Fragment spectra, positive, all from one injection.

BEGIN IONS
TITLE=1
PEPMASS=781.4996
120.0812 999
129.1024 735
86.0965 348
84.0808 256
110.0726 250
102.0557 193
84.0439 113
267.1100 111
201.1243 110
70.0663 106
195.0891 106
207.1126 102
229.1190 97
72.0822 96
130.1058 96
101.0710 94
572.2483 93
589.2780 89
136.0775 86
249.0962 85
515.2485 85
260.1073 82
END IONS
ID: By mass alone: 120.0812 C8H10N+, 102.0557 C4H8NO2+, 101.0710 C4H9N2O+, 86.0965 C5H12N+, 84.0808 C5H10N+, 70.0663 C4H8N+. Formula: undetermined. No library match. It comes off at 4.5 min.

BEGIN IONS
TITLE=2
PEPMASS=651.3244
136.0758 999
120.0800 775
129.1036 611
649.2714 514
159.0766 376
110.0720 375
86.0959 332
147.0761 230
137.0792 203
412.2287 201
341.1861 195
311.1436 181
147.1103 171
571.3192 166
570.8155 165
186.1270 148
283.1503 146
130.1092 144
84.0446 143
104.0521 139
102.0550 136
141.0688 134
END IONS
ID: By mass alone: 159.0766 C6H11N2O3+, 147.0761 C5H11N2O3+, 129.1036 C6H13N2O+, 102.0550 C4H8NO2+, 86.0959 C5H12N+, 84.0446 C4H6NO+. Formula: undetermined. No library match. It comes off at 3.5 min.

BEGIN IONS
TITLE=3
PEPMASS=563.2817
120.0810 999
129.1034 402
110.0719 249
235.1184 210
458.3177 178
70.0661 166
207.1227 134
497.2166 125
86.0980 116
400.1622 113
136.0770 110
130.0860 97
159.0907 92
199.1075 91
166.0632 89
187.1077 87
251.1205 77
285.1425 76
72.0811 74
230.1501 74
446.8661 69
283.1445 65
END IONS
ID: By mass alone: 136.0770 C8H10NO+, 129.1034 C6H13N2O+, 120.0810 C8H10N+, 72.0811 C4H10N+, 70.0661 C4H8N+. Formula: undetermined. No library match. It comes off at 3.6 min.

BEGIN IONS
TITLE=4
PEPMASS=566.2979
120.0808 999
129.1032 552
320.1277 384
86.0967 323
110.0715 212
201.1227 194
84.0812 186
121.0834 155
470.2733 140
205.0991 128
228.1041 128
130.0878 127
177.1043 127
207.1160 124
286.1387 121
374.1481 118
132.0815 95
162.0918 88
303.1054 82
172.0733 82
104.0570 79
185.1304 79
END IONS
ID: By mass alone: 132.0815 C9H10N+, 130.0878 C6H12NO2+, 129.1032 C6H13N2O+, 120.0808 C8H10N+, 86.0967 C5H12N+, 84.0812 C5H10N+. Formula: undetermined. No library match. It comes off at 3.4 min.

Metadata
Source: Mus musculus
Mass spectrometer: impact
Preparation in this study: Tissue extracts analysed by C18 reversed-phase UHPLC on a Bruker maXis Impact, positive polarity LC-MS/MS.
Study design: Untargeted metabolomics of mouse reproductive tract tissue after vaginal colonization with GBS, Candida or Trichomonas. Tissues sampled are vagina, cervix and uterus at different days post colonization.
Method: C18 RP-UHPLC positive maXis Impact
Material: vagina
Treatment: GBS colonization
Tags: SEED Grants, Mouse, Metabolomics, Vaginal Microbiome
